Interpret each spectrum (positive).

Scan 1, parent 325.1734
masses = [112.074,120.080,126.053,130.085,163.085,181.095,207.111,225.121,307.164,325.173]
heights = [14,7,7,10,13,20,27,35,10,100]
ion = ["C6H10NO+","C8H10N+","","C6H12NO2+","","","C11H15N2O2+","C11H17N2O3+","C16H23N2O4+","precursor"]
Best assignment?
Best ion formula, uncertain: C16H25N2O5+. This scan alone may not settle the call. Confidence 0.73. Observed at 188 s.

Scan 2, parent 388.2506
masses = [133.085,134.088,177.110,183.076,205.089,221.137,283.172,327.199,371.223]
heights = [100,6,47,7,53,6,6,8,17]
ion = ["C6H13O3+","","C8H17O4+","","","","C12H27O7+","C14H31O8+",""]
Identity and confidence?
Tentatively Octaethylene glycol, OCCOCCOCCOCCOCCOCCOCCOCCO (C16H34O9, [M+NH4]+). This scan alone may not settle the call. Confidence 0.63. Observed at 190 s.
Candidates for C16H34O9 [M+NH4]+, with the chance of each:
Octaethylene glycol, OCCOCCOCCOCCOCCOCCOCCOCCO: 0.63
none of these: 0.37

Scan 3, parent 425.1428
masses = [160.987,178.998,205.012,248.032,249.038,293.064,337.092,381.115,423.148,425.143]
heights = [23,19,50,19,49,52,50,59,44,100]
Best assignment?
Likely iron adduct ion: FeC17H32NO6Na+. Confidence 0.68. Observed at 194 s.

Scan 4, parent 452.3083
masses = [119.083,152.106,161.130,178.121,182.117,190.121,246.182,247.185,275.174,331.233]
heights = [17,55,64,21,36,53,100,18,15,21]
ion = ["C4H11N2O2+","C9H14NO+","","C11H16NO+","C10H16NO2+","","C11H24N3O3+","","C16H23N2O2+",""]
What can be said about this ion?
Best ion formula, uncertain: C24H42N3O5+. Confidence 0.70. Observed at 202 s.

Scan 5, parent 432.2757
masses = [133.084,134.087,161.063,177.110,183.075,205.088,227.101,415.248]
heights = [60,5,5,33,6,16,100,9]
ion = ["","","","","","C12H13O3+","",""]
What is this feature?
Composition C18H42NO10+; not identified further. This scan alone may not settle the call. Confidence 0.94. Observed at 205 s.

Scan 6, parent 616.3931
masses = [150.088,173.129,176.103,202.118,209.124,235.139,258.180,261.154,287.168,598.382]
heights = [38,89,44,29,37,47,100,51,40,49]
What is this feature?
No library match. Tentative formulas, best first: C34H54N3O7+ (93% of fragment height). Losses from the precursor: H2O to 598.382. Observed at 242 s.

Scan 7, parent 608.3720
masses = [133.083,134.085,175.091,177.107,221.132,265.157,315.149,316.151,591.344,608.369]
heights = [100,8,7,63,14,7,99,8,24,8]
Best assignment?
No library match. Tentative formulas, best first: C32H54N3O6S+ (97% of fragment height). Losses from the precursor: NH3 to 591.344. Observed at 246 s.

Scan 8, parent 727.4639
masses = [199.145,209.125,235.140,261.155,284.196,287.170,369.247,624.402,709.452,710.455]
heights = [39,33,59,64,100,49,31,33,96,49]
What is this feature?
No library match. Tentative formulas, best first: C40H63N4O8+ (97% of fragment height). Losses from the precursor: H2O to 709.452. Observed at 251 s.

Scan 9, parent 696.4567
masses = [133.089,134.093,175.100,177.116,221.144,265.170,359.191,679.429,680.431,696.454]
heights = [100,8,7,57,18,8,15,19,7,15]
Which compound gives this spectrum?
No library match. Tentative formulas, best first: C38H67NO8P+ (94% of fragment height); C40H62N3O7+ (94% of fragment height). Losses from the precursor: NH3 to 679.429. Observed at 260 s.

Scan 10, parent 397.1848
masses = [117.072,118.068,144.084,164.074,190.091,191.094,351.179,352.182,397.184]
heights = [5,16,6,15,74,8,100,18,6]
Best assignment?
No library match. Tentative formulas, best first: C16H33N2O5S2+ (100% of fragment height). Losses from the precursor: CH2O2 to 351.179. Observed at 261 s.

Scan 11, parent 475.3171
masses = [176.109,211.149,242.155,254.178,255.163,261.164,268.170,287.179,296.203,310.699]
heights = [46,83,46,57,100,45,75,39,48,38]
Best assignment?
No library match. Tentative formulas, best first: C27H43N2O5+ (87% of fragment height). Observed at 265 s.

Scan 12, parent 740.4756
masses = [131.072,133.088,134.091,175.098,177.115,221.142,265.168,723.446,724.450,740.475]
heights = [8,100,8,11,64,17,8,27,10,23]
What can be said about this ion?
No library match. Tentative formulas, best first: C43H66NO9+ (95% of fragment height). Losses from the precursor: NH3 to 723.446. Observed at 266 s.

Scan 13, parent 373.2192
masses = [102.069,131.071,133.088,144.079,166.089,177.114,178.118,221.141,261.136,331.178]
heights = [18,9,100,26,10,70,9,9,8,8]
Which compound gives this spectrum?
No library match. Tentative formulas, best first: C19H33O7+ (85% of fragment height). Observed at 266 s.

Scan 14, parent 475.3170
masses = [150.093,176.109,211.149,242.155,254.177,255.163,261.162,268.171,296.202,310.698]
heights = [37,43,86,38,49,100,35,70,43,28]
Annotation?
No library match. Tentative formulas, best first: C27H43N2O5+ (91% of fragment height). Observed at 271 s.

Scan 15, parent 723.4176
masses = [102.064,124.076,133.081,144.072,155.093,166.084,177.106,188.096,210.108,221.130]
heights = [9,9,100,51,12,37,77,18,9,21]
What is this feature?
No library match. No formula scored well. Observed at 328 s.

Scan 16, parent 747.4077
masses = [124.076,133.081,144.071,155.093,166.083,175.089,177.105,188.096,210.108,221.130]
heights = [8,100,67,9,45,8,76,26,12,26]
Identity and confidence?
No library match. No formula scored well. Observed at 331 s.

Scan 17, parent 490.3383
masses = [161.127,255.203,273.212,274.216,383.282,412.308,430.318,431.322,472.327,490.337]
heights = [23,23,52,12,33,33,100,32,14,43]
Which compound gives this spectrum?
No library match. No formula scored well. Losses from the precursor: H2O to 472.327, C2H4O2 to 430.318. Observed at 370 s.

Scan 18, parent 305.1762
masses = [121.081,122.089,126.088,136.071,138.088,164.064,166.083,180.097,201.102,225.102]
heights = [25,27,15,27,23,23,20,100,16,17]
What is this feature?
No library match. No formula scored well. Observed at 371 s.

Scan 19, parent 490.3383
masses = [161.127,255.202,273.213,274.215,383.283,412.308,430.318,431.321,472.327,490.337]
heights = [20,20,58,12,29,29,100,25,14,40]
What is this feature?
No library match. No formula scored well. Losses from the precursor: H2O to 472.327, C2H4O2 to 430.318. Observed at 372 s.

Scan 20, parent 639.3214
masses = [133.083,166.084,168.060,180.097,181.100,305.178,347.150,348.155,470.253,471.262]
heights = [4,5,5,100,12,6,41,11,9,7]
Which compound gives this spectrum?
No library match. No formula scored well. Observed at 382 s.

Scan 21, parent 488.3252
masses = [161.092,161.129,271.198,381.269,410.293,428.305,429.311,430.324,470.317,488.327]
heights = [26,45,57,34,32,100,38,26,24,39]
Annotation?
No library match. No formula scored well. Losses from the precursor: H2O to 470.317, C2H4O2 to 428.305. Observed at 387 s.

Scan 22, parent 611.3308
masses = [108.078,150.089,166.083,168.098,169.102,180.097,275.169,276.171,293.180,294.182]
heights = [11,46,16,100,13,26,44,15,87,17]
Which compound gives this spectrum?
Best ion formula, uncertain: C33H45N4O7+. The selected precursor is its M+2 isotope peak. Confidence 0.56. Observed at 388 s.

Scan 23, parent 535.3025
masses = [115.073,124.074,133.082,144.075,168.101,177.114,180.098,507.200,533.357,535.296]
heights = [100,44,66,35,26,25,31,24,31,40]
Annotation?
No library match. No formula scored well. By mass alone: 144.075 C5H10N3O2+. Observed at 391 s.

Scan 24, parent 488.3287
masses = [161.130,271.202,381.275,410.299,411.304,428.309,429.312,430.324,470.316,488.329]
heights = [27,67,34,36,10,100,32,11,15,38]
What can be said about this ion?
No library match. Tentative formulas, best first: C31H42N3O2+ (94% of fragment height). Losses from the precursor: H2O to 470.316, C2H4O2 to 428.309. Observed at 392 s.

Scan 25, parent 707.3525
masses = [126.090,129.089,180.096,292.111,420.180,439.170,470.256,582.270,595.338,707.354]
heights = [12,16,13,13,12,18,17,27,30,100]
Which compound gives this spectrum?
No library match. No formula scored well. Observed at 400 s.

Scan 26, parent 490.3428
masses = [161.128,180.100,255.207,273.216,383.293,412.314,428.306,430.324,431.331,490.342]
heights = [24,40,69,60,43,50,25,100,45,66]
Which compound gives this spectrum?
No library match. No formula scored well. Losses from the precursor: C2H4O2 to 430.324. Observed at 401 s.

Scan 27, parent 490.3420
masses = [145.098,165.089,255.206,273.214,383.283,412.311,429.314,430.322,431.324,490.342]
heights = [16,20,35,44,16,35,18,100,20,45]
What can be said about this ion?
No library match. No formula scored well. Losses from the precursor: C2H4O2 to 430.322. Observed at 403 s.

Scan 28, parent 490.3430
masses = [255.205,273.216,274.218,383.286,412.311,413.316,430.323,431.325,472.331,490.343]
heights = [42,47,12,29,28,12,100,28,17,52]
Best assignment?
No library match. No formula scored well. Losses from the precursor: H2O to 472.331, C2H4O2 to 430.323. Observed at 406 s.

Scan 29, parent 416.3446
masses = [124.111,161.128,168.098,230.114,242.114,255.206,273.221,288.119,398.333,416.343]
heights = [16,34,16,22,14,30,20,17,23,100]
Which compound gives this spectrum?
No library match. No formula scored well. Losses from the precursor: H2O to 398.333. Observed at 407 s.

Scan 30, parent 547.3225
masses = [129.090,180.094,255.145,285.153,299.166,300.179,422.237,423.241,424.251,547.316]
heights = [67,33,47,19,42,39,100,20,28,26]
ion = ["","","C11H19N4O3+","C12H21N4O4+","C19H23O3+","","","","",""]
Which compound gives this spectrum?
Best ion formula, uncertain: C32H43N4O4+. This scan alone may not settle the call. Confidence 0.75. Observed at 411 s.

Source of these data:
Organism or sample type: Homo sapiens
Mass spectrometer: maXis
Study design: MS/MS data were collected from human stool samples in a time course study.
Material: stool
Method: maXis instrument, MS/MS
Dataset: Human Stool Study from Human Stool
